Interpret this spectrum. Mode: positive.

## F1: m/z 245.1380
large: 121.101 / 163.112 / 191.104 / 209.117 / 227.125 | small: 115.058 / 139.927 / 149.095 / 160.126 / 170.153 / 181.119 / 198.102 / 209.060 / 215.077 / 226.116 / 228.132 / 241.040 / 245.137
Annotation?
C12H21O5+; most likely C12H20O5 as [M+H]+. No structure assigned. Estimated probability 0.84. It comes off at 2.6 min.
Assigned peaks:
121.101: C9H13+
149.095: C10H13O+ (C2H8O4 lost)
163.112: C11H15O+ (CH6O4 lost)
209.117: C12H17O3+ (2 H2O lost)
245.137: C12H21O5+ (precursor)
Ranked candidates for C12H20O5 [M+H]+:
CCC1(C)CC2(CC(O)C(O)C(O)C2)OC1=O: 4%
4-Oxododecanedioic acid, O=C(O)CCCCCCCC(=O)CCC(=O)O: 3%
not listed: 93%

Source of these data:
Organism: Mus musculus
Acquired on: Bruker impact HD (Q-TOF)
Preparation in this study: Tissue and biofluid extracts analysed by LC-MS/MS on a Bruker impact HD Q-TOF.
Sample: time: embryonic day 17.5
Data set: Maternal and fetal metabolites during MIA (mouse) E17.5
